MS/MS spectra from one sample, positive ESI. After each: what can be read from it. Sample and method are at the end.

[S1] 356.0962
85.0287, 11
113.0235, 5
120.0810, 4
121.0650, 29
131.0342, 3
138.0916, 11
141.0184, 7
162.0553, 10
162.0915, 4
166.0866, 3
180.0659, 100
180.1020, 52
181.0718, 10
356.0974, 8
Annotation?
Best ion formula, uncertain: C15H18NO9+. Confidence 0.60. Retention time: 0.7 min.
Fragment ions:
- 356.0974: C15H18NO9+ (precursor)
- 180.1020: C10H14NO2+
- 180.0659: C9H10NO3+
- 162.0915: C10H12NO+
- 162.0553: C9H8NO2+
- 141.0184: C6H5O4+
- 138.0916: C8H12NO+
- 121.0650: C8H9O+
- 113.0235: C5H5O3+
- 85.0287: C4H5O2+

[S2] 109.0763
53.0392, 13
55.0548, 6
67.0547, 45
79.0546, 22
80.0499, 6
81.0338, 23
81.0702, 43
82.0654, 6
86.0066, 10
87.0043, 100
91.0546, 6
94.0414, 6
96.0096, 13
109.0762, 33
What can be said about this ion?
Ion C6H9N2+, likely [M+H]+ of C6H8N2; structure open. Retention time: 0.7 min.

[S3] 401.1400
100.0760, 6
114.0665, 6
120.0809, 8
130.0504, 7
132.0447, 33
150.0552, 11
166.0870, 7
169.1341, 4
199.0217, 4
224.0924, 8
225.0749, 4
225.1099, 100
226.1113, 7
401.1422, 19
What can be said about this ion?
Low-mass fragments fit 166.0870 C9H12NO2+, 130.0504 C5H8NO3+, 120.0809 C8H10N+, 100.0760 C5H10NO+. Retention time: 0.7 min.

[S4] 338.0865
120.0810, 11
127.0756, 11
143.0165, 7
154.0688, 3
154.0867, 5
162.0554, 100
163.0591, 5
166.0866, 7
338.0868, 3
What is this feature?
Ion C15H16NO8+, likely [M+H]+ of C15H15NO8; structure open. Class: Organooxygen compounds. Confidence 0.83. Retention time: 0.7 min.
Fragment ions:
- 338.0868: C15H16NO8+ (precursor)
- 166.0866: C9H12NO2+
- 162.0554: C9H8NO2+
- 154.0867: C8H12NO2+
- 127.0756: C7H11O2+
- 120.0810: C8H10N+

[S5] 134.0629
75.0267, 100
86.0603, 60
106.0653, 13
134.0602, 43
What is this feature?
[M+H]+ of C5H11NOS; best candidate, uncertain: N-(2-methylsulfanylethyl)acetamide, CSCCNC(C)=O. Confidence 0.56. Retention time: 0.7 min.
Fragment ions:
- 86.0603: C4H8NO+ loss of CH4S
- 75.0267: C3H7S+ loss of C2H5NO
Possible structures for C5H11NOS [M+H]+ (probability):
- N-(2-methylsulfanylethyl)acetamide, CSCCNC(C)=O 0.56
- other 0.44

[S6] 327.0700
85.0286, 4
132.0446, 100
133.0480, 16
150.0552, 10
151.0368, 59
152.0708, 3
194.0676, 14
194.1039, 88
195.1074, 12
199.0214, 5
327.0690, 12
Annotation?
Best ion formula, uncertain: C12H16NaO9+. This scan alone may not settle the call. Some main peaks are unassigned, so the spectrum may be mixed. Retention time: 0.7 min.

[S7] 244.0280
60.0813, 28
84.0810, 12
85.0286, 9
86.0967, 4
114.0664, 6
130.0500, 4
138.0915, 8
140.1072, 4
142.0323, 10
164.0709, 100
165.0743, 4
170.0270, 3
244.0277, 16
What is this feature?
Mass differences fit SO3 to 164.0709. Formula candidates: C9H10NO5S+ (76% of fragment height). Top candidate: [M+H]+ of C9H9NO5S. Assuming C9H10NO5S+: fragment formulas: 164.0709 C9H10NO2+, 142.0323 C6H8NOS+, 85.0286 C4H5O2+. Retention time: 0.8 min.

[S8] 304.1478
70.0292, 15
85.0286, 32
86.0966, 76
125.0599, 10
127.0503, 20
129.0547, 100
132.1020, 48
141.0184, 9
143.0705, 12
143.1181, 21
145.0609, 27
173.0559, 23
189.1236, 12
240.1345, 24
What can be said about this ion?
Low-mass fragments fit 143.1181 C7H15N2O+, 132.1020 C6H14NO2+, 86.0966 C5H12N+, 85.0286 C4H5O2+, 70.0292 C3H4NO+. Often a marker: 86.0966 (leucine or isoleucine immonium); isomers are possible. Retention time: 0.8 min.

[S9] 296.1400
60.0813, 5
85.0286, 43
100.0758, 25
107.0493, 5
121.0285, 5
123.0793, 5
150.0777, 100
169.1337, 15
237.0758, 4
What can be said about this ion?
Low-mass fragments fit 150.0777 C6H8N5+, 100.0758 C5H10NO+, 85.0286 C4H5O2+. Often a marker: 85.0286 (the acylcarnitine marker); isomers are possible. Retention time: 0.8 min.

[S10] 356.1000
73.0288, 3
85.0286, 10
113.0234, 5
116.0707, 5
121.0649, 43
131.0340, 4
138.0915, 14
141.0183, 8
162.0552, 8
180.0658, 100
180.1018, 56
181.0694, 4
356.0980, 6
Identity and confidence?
Ion C15H18NO9+, likely [M+H]+ of C15H17NO9; structure open. Class: Organooxygen compounds. Confidence 0.89. Retention time: 0.8 min.
Fragment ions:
- 356.0980: C15H18NO9+ (precursor)
- 180.1018: C10H14NO2+
- 180.0658: C9H10NO3+
- 162.0552: C9H8NO2+
- 141.0183: C6H5O4+
- 138.0915: C8H12NO+
- 131.0340: C5H7O4+
- 121.0649: C8H9O+
- 116.0707: C5H10NO2+
- 113.0234: C5H5O3+
- 85.0286: C4H5O2+

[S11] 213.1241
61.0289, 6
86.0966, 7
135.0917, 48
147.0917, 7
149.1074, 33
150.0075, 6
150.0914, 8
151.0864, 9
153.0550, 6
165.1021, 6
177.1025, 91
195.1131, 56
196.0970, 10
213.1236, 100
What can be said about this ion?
Ion C10H17N2O3+, likely [M+H]+ of C10H16N2O3; structure open. This scan alone may not settle the call. Confidence 0.76. Retention time: 0.9 min.
Fragment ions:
- 213.1236: C10H17N2O3+ (precursor)
- 196.0970: C10H14NO3+ loss of NH3
- 195.1131: C10H15N2O2+ loss of H2O
- 177.1025: C10H13N2O+ loss of 2 H2O
- 165.1021: C9H13N2O+ loss of CH4O2
- 153.0550: C8H9O3+ loss of C2H8N2
- 151.0864: C8H11N2O+ loss of C2H6O2
- 150.0914: C9H12NO+ loss of CH5NO2
- 149.1074: C9H13N2+ loss of CH2O2 + H2O
- 147.0917: C9H11N2+ loss of CH6O3
- 135.0917: C8H11N2+ loss of C2H6O3
- 86.0966: C5H12N+
- 61.0289: C2H5O2+

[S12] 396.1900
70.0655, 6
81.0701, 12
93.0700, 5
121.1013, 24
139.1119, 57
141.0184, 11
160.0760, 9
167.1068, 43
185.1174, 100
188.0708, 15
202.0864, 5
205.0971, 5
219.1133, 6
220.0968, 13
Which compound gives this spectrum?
Low-mass fragments fit 121.1013 C9H13+, 81.0701 C6H9+, 70.0655 C4H8N+. Retention time: 0.9 min.

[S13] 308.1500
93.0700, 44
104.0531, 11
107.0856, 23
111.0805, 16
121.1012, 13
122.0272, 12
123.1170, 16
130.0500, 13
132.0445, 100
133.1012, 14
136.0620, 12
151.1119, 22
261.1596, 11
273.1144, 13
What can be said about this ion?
Best ion formula, uncertain: C16H22NO5+. This scan alone may not settle the call. Confidence 0.78. Retention time: 0.9 min.
Fragment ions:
- 151.1119: C10H15O+
- 133.1012: C10H13+
- 132.0445: C8H6NO+
- 130.0500: C5H8NO3+
- 123.1170: C9H15+
- 121.1012: C9H13+
- 111.0805: C7H11O+
- 107.0856: C8H11+
- 93.0700: C7H9+

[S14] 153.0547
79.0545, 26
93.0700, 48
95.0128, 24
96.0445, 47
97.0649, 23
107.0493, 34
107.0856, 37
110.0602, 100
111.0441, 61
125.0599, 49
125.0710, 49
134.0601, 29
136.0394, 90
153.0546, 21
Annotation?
The ion is C8H9O3+. Retention time: 0.9 min.

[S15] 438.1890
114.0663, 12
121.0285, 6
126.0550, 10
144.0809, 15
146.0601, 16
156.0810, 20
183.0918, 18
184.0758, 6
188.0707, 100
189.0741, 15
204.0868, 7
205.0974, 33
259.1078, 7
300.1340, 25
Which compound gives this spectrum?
Best ion formula, uncertain: C20H28N3O8+. This scan alone may not settle the call. Confidence 0.59. Retention time: 1.0 min.
Fragment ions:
- 300.1340: C16H18N3O3+
- 259.1078: C14H15N2O3+
- 205.0974: C11H13N2O2+
- 204.0868: C8H14NO5+
- 188.0707: C11H10NO2+
- 184.0758: C12H10NO+
- 183.0918: C12H11N2+
- 156.0810: C11H10N+
- 146.0601: C9H8NO+
- 144.0809: C10H10N+
- 126.0550: C6H8NO2+
- 121.0285: C7H5O2+
- 114.0663: C4H8N3O+

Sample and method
Source: Homo sapiens
Acquired on: Q Exactive
Study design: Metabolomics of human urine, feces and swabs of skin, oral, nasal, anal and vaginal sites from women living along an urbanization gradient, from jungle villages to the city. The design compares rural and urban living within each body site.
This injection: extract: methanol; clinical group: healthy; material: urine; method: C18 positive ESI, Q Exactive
Study: Amerindians UrbanizationGradient
Tags: feces, urine, skin, urban
Accession: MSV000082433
